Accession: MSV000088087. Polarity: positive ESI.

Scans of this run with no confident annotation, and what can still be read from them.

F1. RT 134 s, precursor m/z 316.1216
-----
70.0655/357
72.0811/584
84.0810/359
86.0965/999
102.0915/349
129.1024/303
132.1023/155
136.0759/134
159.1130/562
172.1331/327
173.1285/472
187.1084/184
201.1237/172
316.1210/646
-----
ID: Fragments with one fitting formula: 172.1331 C9H18NO2+, 136.0759 C8H10NO+, 132.1023 C6H14NO2+, 102.0915 C5H12NO+, 86.0965 C5H12N+, 84.0810 C5H10N+, 72.0811 C4H10N+, 70.0655 C4H8N+. Often a marker: 86.0965 (leucine or isoleucine immonium), 84.0810 (lysine or pipecolate immonium), 70.0655 (proline immonium); isomers are possible.

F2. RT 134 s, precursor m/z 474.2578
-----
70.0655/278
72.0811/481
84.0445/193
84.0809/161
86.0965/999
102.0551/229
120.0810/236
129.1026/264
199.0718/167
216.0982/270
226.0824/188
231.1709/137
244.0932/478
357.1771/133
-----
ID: Ion formula probably C20H36N5O8+. This spectrum alone may not be enough to confirm it. Estimated probability 0.52.
Peak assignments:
70.0655 C4H8N+
72.0811 C4H10N+
84.0445 C4H6NO+
84.0809 C5H10N+
86.0965 C5H12N+
102.0551 C4H8NO2+
120.0810 C8H10N+
129.1026 C6H13N2O+
199.0718 C8H11N2O4+
216.0982 C8H14N3O4+
226.0824 C9H12N3O4+
231.1709 C11H23N2O3+
244.0932 C9H14N3O5+
357.1771 C15H25N4O6+ (C5H11NO2 lost)

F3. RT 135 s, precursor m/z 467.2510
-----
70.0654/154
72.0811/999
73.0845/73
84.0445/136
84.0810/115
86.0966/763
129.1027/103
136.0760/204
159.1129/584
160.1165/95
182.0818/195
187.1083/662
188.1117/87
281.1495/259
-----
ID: Likely formula C22H34N4O7 ([M+H]+, ion C22H35N4O7+). Estimated probability 0.84.
Peak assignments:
70.0654 C4H8N+
72.0811 C4H10N+
84.0445 C4H6NO+
84.0810 C5H10N+
86.0966 C5H12N+
129.1027 C6H13N2O+
136.0760 C8H10NO+
159.1129 C7H15N2O2+
182.0818 C9H12NO3+
187.1083 C8H15N2O3+
281.1495 C14H21N2O4+ (C8H14N2O3 lost)
Ranked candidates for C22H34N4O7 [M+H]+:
0.22 CC(C)C(NC(=O)C(Cc1ccc(O)cc1)NC(=O)C(NC(=O)C(N)CO)C(C)C)C(=O)O (in silico)
0.78 other

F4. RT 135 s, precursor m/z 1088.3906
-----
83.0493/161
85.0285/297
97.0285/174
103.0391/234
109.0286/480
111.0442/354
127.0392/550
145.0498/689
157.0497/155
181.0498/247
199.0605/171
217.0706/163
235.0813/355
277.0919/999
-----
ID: Fragments with one fitting formula: 157.0497 C7H9O4+, 145.0498 C6H9O4+, 127.0392 C6H7O3+, 111.0442 C6H7O2+, 109.0286 C6H5O2+, 103.0391 C4H7O3+, 97.0285 C5H5O2+, 85.0285 C4H5O2+, 83.0493 C5H7O+.

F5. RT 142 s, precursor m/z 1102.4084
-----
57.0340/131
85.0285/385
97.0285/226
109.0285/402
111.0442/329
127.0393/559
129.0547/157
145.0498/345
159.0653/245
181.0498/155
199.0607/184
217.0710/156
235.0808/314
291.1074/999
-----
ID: Fragments with one fitting formula: 159.0653 C7H11O4+, 145.0498 C6H9O4+, 129.0547 C6H9O3+, 127.0393 C6H7O3+, 111.0442 C6H7O2+, 109.0285 C6H5O2+, 97.0285 C5H5O2+, 85.0285 C4H5O2+, 57.0340 C3H5O+.

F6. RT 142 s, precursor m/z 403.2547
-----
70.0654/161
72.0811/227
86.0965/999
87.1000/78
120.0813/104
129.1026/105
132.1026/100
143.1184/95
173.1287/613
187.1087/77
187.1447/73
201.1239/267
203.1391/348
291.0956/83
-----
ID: Likely formula C18H34N4O6 ([M+H]+, ion C18H35N4O6+). Estimated probability 0.76.
Peak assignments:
70.0654 C4H8N+
72.0811 C4H10N+
86.0965 C5H12N+
120.0813 C8H10N+
129.1026 C6H13N2O+
132.1026 C6H14NO2+
143.1184 C7H15N2O+
173.1287 C8H17N2O2+
187.1087 C8H15N2O3+
187.1447 C9H19N2O2+
201.1239 C9H17N2O3+
203.1391 C9H19N2O3+

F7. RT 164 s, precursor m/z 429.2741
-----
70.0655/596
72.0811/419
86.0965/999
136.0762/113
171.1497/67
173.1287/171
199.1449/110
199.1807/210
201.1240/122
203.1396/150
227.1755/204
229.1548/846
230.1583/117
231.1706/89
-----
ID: Fragments with one fitting formula: 173.1287 C8H17N2O2+, 171.1497 C9H19N2O+, 136.0762 C8H10NO+, 86.0965 C5H12N+, 72.0811 C4H10N+, 70.0655 C4H8N+. Often a marker: 86.0965 (leucine or isoleucine immonium), 70.0655 (proline immonium); isomers are possible. Candidate ion formulas, none certain: C25H37N2O4+ (93% of fragment height).

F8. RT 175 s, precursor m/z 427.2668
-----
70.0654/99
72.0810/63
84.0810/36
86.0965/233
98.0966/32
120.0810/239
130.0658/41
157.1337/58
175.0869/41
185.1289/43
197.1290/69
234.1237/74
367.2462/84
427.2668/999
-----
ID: Losses from the precursor: C2H4O2 to 367.2462. Fragments with one fitting formula: 157.1337 C8H17N2O+, 130.0658 C9H8N+, 120.0810 C8H10N+, 98.0966 C6H12N+, 86.0965 C5H12N+, 84.0810 C5H10N+, 72.0810 C4H10N+, 70.0654 C4H8N+. Often a marker: 130.0658 (indole methylene), 120.0810 (phenylalanine immonium), 86.0965 (leucine or isoleucine immonium); isomers are possible. Candidate ion formulas, none certain: C19H35N6O5+ (93% of fragment height).

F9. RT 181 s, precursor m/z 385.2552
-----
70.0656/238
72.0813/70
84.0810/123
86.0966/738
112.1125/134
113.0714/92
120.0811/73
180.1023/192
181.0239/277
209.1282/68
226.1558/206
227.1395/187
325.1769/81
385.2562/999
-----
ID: Fragments with one fitting formula: 120.0811 C8H10N+, 113.0714 C5H9N2O+, 112.1125 C7H14N+, 86.0966 C5H12N+, 84.0810 C5H10N+, 72.0813 C4H10N+, 70.0656 C4H8N+. Often a marker: 86.0966 (leucine or isoleucine immonium), 84.0810 (lysine or pipecolate immonium), 70.0656 (proline immonium); isomers are possible.

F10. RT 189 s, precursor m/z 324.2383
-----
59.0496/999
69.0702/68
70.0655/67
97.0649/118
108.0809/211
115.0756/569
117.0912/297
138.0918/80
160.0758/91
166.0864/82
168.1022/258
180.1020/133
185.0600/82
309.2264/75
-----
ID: Candidate ion formulas, none certain: C15H34NO6+ (81% of fragment height). Under C15H34NO6+: fragment formulas: 168.1022 C9H14NO2+, 166.0864 C9H12NO2+, 117.0912 C6H13O2+, 115.0756 C6H11O2+, 97.0649 C6H9O+, 69.0702 C5H9+, 59.0496 C3H7O+.

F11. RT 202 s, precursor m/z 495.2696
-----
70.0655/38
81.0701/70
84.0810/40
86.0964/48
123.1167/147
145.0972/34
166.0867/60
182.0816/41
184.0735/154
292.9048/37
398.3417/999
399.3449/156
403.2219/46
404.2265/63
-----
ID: Fragments with one fitting formula: 166.0867 C9H12NO2+, 123.1167 C9H15+, 81.0701 C6H9+.

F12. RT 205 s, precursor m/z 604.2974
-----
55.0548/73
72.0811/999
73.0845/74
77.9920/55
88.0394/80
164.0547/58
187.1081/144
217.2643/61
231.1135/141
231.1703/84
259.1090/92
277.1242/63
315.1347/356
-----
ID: Fragments with one fitting formula: 88.0394 C3H6NO2+, 72.0811 C4H10N+, 55.0548 C4H7+.

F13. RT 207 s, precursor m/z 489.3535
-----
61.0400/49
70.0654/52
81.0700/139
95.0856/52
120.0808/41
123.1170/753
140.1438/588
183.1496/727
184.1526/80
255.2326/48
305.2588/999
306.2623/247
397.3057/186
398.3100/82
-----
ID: Fragments with one fitting formula: 140.1438 C9H18N+, 123.1170 C9H15+, 95.0856 C7H11+, 81.0700 C6H9+, 70.0654 C4H8N+.

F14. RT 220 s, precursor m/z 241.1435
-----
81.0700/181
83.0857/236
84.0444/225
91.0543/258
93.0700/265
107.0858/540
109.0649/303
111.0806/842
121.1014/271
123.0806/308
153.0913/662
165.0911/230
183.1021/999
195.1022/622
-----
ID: Losses from the precursor: C2H6O to 195.1022. Fragments with one fitting formula: 153.0913 C9H13O2+, 123.0806 C8H11O+, 121.1014 C9H13+, 111.0806 C7H11O+, 109.0649 C7H9O+, 107.0858 C8H11+, 93.0700 C7H9+, 91.0543 C7H7+, 83.0857 C6H11+, 81.0700 C6H9+. Often a marker: 91.0543 (benzyl or tropylium); isomers are possible.

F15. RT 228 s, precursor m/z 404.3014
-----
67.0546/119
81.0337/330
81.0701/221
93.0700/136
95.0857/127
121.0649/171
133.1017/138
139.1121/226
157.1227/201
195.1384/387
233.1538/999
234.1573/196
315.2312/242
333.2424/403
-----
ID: Ion formula probably C21H42NO6+. Another ion of the same compound would help confirm this. Estimated probability 0.62.
Peak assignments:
67.0546 C5H7+
81.0337 C5H5O+
81.0701 C6H9+
93.0700 C7H9+
95.0857 C7H11+
121.0649 C8H9O+
133.1017 C10H13+
139.1121 C9H15O+
157.1227 C9H17O2+
195.1384 C12H19O2+
333.2424 C21H33O3+ (H9NO3 lost)

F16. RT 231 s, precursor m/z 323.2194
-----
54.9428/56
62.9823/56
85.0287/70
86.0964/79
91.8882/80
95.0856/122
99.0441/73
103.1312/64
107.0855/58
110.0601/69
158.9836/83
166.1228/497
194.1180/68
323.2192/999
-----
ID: Fragments with one fitting formula: 110.0601 C6H8NO+, 107.0855 C8H11+, 99.0441 C5H7O2+, 95.0856 C7H11+, 86.0964 C5H12N+, 85.0287 C4H5O2+. Often a marker: 86.0964 (leucine or isoleucine immonium); isomers are possible.

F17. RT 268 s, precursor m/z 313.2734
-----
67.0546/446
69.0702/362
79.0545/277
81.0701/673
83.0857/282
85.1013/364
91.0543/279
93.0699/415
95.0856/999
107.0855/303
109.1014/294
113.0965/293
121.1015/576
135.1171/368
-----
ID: Tentatively the lipid FA 18:1;O methyl ester (C19H36O3, [M+H]+). Estimated probability 0.81.
Peak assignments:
67.0546 C5H7+
69.0702 C5H9+
79.0545 C6H7+
81.0701 C6H9+
83.0857 C6H11+
85.1013 C6H13+
91.0543 C7H7+
93.0699 C7H9+
95.0856 C7H11+
107.0855 C8H11+
109.1014 C8H13+
113.0965 C7H13O+
121.1015 C9H13+ (C10H24O3 lost)
135.1171 C10H15+ (C9H22O3 lost)

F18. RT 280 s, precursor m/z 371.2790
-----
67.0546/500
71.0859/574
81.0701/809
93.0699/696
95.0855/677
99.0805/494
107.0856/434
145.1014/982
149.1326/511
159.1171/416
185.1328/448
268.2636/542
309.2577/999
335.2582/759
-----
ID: Losses from the precursor: 2 H2O to 335.2582. Fragments with one fitting formula: 159.1171 C12H15+, 149.1326 C11H17+, 145.1014 C11H13+, 107.0856 C8H11+, 99.0805 C6H11O+, 95.0855 C7H11+, 93.0699 C7H9+, 81.0701 C6H9+, 71.0859 C5H11+, 67.0546 C5H7+.

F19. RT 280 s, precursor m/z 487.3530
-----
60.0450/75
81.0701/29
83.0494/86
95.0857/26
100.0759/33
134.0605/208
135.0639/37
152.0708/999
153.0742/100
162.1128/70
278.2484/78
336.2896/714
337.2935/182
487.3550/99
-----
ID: Ion formula probably C29H47N2O4+. Estimated probability 0.86.
Peak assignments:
60.0450 C2H6NO+
83.0494 C5H7O+
134.0605 C8H8NO+
152.0708 C8H10NO2+
162.1128 C7H16NO3+
278.2484 C18H32NO+
336.2896 C21H38NO2+ (C8H9NO2 lost)
487.3550 precursor

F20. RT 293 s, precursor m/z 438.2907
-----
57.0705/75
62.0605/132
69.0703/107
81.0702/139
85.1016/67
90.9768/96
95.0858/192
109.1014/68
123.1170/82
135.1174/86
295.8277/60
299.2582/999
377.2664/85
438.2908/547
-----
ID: Fragments with one fitting formula: 135.1174 C10H15+, 123.1170 C9H15+, 109.1014 C8H13+, 95.0858 C7H11+, 85.1016 C6H13+, 81.0702 C6H9+, 69.0703 C5H9+, 62.0605 C2H8NO+, 57.0705 C4H9+.

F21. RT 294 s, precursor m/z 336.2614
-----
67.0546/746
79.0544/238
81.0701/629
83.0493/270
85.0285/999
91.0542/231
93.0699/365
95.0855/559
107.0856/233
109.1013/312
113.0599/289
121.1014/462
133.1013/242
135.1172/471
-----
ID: Tentatively the lipid MG 18:3 (C21H36O4, [M+H-H2O]+). What was isolated is the M+1 isotope of that ion. Estimated probability 0.53.

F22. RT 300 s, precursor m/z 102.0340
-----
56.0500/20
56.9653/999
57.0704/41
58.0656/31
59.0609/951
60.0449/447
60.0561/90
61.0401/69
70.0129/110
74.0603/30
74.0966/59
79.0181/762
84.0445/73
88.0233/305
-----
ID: Unassigned.

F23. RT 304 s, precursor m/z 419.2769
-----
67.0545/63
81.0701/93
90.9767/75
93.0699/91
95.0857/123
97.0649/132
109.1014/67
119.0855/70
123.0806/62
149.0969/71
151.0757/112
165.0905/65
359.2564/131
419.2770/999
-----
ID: Ion formula probably C23H40NaO5+. Estimated probability 0.61.
Peak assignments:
67.0545 C5H7+
81.0701 C6H9+
93.0699 C7H9+
95.0857 C7H11+
97.0649 C6H9O+
109.1014 C8H13+
119.0855 C9H11+
123.0806 C8H11O+
149.0969 C10H13O+
151.0757 C9H11O2+
165.0905 C10H13O2+
359.2564 C21H36NaO3+ (C2H4O2 lost)
419.2770 precursor

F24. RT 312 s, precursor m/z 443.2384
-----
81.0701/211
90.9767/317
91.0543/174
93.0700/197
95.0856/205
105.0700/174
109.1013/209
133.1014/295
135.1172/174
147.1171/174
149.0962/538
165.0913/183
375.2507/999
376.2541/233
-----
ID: Fragments with one fitting formula: 165.0913 C10H13O2+, 149.0962 C10H13O+, 147.1171 C11H15+, 135.1172 C10H15+, 133.1014 C10H13+, 109.1013 C8H13+, 105.0700 C8H9+, 95.0856 C7H11+, 93.0700 C7H9+, 91.0543 C7H7+, 81.0701 C6H9+. Often a marker: 91.0543 (benzyl or tropylium); isomers are possible.

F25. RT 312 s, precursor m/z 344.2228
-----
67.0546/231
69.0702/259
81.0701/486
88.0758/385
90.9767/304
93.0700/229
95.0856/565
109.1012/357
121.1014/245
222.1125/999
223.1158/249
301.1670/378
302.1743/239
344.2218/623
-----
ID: Ion formula probably C21H30NO3+. Estimated probability 0.57.
Peak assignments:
67.0546 C5H7+
69.0702 C5H9+
81.0701 C6H9+
88.0758 C4H10NO+
93.0700 C7H9+
95.0856 C7H11+
109.1012 C8H13+
121.1014 C9H13+
222.1125 C12H16NO3+ (C9H14 lost)
301.1670 C18H23NO3+•
344.2218 precursor

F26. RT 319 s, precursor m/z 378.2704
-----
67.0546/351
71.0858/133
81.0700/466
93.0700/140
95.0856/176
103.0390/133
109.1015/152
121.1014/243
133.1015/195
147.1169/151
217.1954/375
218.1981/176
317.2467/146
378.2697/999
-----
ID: Fragments with one fitting formula: 147.1169 C11H15+, 133.1015 C10H13+, 121.1014 C9H13+, 109.1015 C8H13+, 103.0390 C4H7O3+, 95.0856 C7H11+, 93.0700 C7H9+, 81.0700 C6H9+, 71.0858 C5H11+, 67.0546 C5H7+.

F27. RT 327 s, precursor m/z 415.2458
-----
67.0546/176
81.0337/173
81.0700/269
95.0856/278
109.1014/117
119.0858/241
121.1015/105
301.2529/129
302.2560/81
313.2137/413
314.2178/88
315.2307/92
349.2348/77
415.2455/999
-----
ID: Likely formula C23H36O5 ([M+Na]+, ion C23H36NaO5+). Estimated probability 0.76.
Peak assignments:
67.0546 C5H7+
81.0337 C5H5O+
81.0700 C6H9+
95.0856 C7H11+
109.1014 C8H13+
119.0858 C9H11+
121.1015 C9H13+
301.2529 C21H33O+ (C2H3NaO4 lost)
313.2137 C19H30NaO2+ (C4H6O3 lost)
315.2307 C19H32NaO2+ (C4H4O3 lost)
349.2348 C19H34NaO4+ (C4H2O lost)
415.2455 precursor

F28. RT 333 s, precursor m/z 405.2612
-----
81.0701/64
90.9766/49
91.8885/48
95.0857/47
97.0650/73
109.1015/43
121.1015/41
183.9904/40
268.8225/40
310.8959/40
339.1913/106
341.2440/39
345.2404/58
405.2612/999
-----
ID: Ion formula probably C22H38NaO5+.

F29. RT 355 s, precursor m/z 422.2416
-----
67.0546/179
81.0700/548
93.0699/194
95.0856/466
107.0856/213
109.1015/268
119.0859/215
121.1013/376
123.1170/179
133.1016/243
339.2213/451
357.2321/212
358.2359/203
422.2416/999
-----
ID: Fragments with one fitting formula: 133.1016 C10H13+, 123.1170 C9H15+, 121.1013 C9H13+, 119.0859 C9H11+, 109.1015 C8H13+, 107.0856 C8H11+, 95.0856 C7H11+, 93.0699 C7H9+, 81.0700 C6H9+, 67.0546 C5H7+. Candidate ion formulas, none certain: C18H37N3O6P+ (95% of fragment height).
